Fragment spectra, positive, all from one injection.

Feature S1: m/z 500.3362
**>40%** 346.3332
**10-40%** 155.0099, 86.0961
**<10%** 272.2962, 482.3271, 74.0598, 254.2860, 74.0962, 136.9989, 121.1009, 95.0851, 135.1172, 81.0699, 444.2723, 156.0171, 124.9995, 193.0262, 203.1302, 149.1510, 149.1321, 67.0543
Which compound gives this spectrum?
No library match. Formula: undetermined. Small ions: 86.0961 C5H12N+, 74.0962 C4H12N+, 74.0598 C3H8NO+. RT 23.7 min.

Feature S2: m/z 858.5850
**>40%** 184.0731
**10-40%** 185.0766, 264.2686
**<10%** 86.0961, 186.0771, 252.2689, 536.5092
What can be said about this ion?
Best ion formula, uncertain: C46H85NO11P+. Class: Glycerophospholipids. (p = 0.80). RT 23.7 min.
Peaks: m/z 264.2686 C18H34N+; m/z 184.0731 C5H15NO4P+; m/z 86.0961 C5H12N+

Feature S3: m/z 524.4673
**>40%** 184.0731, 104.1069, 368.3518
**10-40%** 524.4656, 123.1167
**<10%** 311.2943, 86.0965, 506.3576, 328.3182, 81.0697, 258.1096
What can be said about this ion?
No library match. Formula: undetermined. Small ions: 123.1167 C9H15+, 104.1069 C5H14NO+. Possible markers: 104.1069 (choline). RT 23.8 min.

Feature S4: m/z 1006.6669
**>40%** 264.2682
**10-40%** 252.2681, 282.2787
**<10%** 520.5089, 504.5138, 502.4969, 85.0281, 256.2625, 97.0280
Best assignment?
[M+H-H2O]+ of C52H97NO18; a weak lead is iGb3Cer d18:1/16:0, CCCCCCCCCCCCCC=CC(O)C(COC1OC(CO)C(OC2OC(CO)C(O)C(OC3OC(CO)C(O)C(O)C3O)C2O)C(O)C1O)NC(=O)CCCCCCCCCCCCCCC or something close to it. Class: Sphingolipids. (p = 0.53). RT 23.8 min.
Possible structures for C52H97NO18 [M+H-H2O]+ (probability): CCCCCCCCCCCCCC=CC(O)C(COC1OC(CO)C(OC2OC(CO)C(OC3OC(CO)C(O)C(O)C3O)C(O)C2O)C(O)C1O)NC(=O)CCCCCCCCCCCCCCC, p=0.24; iGb3Cer d18:1/16:0, CCCCCCCCCCCCCC=CC(O)C(COC1OC(CO)C(OC2OC(CO)C(O)C(OC3OC(CO)C(O)C(O)C3O)C2O)C(O)C1O)NC(=O)CCCCCCCCCCCCCCC, p=0.06; CCCCCCCCCCCCCC=CC(O)C(COC1OC(COC2OC(COC3OC(CO)C(O)C(O)C3O)C(O)C(O)C2O)C(O)C(O)C1O)NC(=O)CCCCCCCCCCCCCCC, p=0.04; other, p=0.66
Peaks: m/z 504.5138 C34H66NO+; m/z 282.2787 C18H36NO+; m/z 264.2682 C18H34N+; m/z 252.2681 C17H34N+

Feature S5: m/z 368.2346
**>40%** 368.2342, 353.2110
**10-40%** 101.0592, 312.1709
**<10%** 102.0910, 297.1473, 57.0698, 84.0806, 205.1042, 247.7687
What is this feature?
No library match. Candidate ion formulas, none certain: C20H35NO3P+, score 0.13. Mass differences fit C4H8 to 312.1709. Small ions: 102.0910 C5H12NO+, 101.0592 C5H9O2+, 57.0698 C4H9+. RT 23.8 min.

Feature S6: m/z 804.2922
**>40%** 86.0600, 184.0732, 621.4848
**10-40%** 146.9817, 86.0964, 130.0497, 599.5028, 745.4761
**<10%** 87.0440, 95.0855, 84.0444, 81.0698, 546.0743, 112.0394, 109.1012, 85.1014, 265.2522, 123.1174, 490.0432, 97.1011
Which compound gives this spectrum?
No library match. Formula: undetermined. Small ions: 130.0497 C5H8NO3+, 95.0855 C7H11+, 87.0440 C4H7O2+, 86.0964 C5H12N+, 86.0600 C4H8NO+, 84.0444 C4H6NO+. RT 23.8 min.

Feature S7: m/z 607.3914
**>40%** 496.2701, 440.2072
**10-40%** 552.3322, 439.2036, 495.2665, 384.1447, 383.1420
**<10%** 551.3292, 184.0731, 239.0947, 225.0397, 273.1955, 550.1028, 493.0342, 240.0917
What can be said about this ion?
Best ion formula, uncertain: C38H56O4P+. RT 23.8 min.

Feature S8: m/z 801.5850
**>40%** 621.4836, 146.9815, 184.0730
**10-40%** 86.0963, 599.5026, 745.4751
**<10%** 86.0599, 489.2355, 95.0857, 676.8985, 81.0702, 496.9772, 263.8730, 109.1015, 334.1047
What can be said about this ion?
A weak lead: PC 36:3;O, C44H82NO9P, [M+H]+. The selected precursor is its M+1 isotope peak. (p = 0.60). RT 23.9 min.

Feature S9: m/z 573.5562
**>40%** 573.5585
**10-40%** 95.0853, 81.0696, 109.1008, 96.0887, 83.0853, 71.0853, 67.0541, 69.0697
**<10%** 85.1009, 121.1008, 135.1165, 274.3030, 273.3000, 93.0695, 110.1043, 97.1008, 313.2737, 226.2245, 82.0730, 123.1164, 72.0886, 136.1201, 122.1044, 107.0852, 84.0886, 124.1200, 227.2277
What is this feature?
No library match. Candidate ion formulas, none certain: C34H73N2O4+, score 0.24. Small ions: 135.1165 C10H15+, 123.1164 C9H15+, 121.1008 C9H13+, 109.1008 C8H13+, 107.0852 C8H11+, 97.1008 C7H13+, 95.0853 C7H11+, 93.0695 C7H9+, 85.1009 C6H13+, 83.0853 C6H11+, 81.0696 C6H9+, 71.0853 C5H11+, 69.0697 C5H9+, 67.0541 C5H7+. RT 23.7 min.

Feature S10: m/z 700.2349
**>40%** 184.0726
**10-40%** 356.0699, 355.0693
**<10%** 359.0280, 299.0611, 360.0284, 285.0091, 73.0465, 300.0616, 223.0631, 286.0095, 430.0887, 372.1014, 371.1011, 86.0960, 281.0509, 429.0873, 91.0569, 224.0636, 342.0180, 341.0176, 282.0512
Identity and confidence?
Likely siloxane background ion. A better scan would help confirm this. (p = 0.93). RT 23.8 min.

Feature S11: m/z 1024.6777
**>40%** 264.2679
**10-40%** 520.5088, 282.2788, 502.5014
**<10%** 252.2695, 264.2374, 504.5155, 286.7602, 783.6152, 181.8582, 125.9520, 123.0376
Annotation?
Best ion formula, uncertain: C52H98NO18+. A better scan would help confirm this. (p = 0.72). RT 23.8 min.
Possible structures for C52H97NO18 [M+H]+ (probability): CCCCCCCCCCCCCC=CC(O)C(COC1OC(CO)C(OC2OC(CO)C(OC3OC(CO)C(O)C(O)C3O)C(O)C2O)C(O)C1O)NC(=O)CCCCCCCCCCCCCCC, p=0.18; iGb3Cer d18:1/16:0, CCCCCCCCCCCCCC=CC(O)C(COC1OC(CO)C(OC2OC(CO)C(O)C(OC3OC(CO)C(O)C(O)C3O)C2O)C(O)C1O)NC(=O)CCCCCCCCCCCCCCC, p=0.05; other, p=0.77
Peaks: m/z 783.6152 C42H87O12+; m/z 282.2788 C18H36NO+; m/z 264.2679 C18H34N+

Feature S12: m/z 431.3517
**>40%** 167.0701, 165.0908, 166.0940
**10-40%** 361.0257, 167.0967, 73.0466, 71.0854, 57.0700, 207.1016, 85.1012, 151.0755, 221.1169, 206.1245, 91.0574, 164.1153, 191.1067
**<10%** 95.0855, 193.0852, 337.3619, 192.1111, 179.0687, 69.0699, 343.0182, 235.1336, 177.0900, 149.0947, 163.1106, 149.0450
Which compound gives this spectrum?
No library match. Formula: undetermined. Small ions: 167.0701 C9H11O3+, 165.0908 C10H13O2+, 151.0755 C9H11O2+, 149.0450 C6H5N4O+, 95.0855 C7H11+, 85.1012 C6H13+, 71.0854 C5H11+, 69.0699 C5H9+, 57.0700 C4H9+. RT 23.7 min.

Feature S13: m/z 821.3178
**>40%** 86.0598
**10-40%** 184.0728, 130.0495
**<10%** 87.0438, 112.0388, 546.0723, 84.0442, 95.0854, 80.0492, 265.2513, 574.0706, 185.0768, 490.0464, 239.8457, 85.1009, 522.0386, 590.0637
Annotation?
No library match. Formula: undetermined. Small ions: 130.0495 C5H8NO3+, 112.0388 C5H6NO2+, 87.0438 C4H7O2+, 86.0598 C4H8NO+. RT 23.7 min.

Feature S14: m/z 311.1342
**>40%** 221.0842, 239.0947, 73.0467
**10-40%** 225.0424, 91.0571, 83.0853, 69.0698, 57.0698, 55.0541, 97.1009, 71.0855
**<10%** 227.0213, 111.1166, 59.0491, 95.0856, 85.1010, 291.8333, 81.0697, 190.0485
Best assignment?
Likely siloxane background ion. (p = 0.95). RT 23.7 min.

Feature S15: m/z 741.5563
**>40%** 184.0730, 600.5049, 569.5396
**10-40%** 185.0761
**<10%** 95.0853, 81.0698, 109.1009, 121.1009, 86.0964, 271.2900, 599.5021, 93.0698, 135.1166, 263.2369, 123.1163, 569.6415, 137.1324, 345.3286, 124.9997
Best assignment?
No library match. Candidate ion formulas, none certain: C41H78N2O7P+, score 0.14. Small ions: 95.0853 C7H11+, 81.0698 C6H9+. RT 23.8 min.

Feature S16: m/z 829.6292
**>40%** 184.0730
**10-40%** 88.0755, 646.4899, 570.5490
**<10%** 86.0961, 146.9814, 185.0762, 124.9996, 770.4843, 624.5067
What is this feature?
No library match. Formula: undetermined. Small ions: 88.0755 C4H10NO+, 86.0961 C5H12N+. RT 23.7 min.

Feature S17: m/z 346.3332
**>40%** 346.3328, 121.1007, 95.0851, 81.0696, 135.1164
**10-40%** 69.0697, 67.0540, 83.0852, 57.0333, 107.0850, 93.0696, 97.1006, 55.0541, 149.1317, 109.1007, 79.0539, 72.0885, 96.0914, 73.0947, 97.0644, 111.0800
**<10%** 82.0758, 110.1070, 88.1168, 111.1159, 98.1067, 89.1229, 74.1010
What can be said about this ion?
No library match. Formula: undetermined. Small ions: 135.1164 C10H15+, 121.1007 C9H13+, 111.1159 C8H15+, 111.0800 C7H11O+, 109.1007 C8H13+, 107.0850 C8H11+, 97.1006 C7H13+, 97.0644 C6H9O+, 95.0851 C7H11+, 93.0696 C7H9+, 83.0852 C6H11+, 81.0696 C6H9+, 79.0539 C6H7+, 69.0697 C5H9+, 67.0540 C5H7+, 57.0333 C3H5O+, 55.0541 C4H7+. RT 23.7 min.

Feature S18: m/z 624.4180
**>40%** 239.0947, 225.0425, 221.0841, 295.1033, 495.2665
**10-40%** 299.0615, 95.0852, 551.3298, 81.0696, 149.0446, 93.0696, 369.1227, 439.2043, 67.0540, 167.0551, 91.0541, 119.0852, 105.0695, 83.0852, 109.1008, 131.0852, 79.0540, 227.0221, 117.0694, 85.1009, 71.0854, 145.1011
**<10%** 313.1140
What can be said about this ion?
Best ion formula, uncertain: C38H59NO4P+. Another ion of the same compound would help confirm this. RT 23.8 min.

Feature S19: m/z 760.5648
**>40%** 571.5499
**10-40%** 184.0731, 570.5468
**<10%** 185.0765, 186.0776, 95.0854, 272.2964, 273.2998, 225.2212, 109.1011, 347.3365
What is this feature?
Best ion formula, uncertain: C45H79NO6P+. Another ion of the same compound would help confirm this. RT 23.7 min.

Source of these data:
Organism or sample type: Homo sapiens
Acquired on: Orbitrap Eclipse
Preparation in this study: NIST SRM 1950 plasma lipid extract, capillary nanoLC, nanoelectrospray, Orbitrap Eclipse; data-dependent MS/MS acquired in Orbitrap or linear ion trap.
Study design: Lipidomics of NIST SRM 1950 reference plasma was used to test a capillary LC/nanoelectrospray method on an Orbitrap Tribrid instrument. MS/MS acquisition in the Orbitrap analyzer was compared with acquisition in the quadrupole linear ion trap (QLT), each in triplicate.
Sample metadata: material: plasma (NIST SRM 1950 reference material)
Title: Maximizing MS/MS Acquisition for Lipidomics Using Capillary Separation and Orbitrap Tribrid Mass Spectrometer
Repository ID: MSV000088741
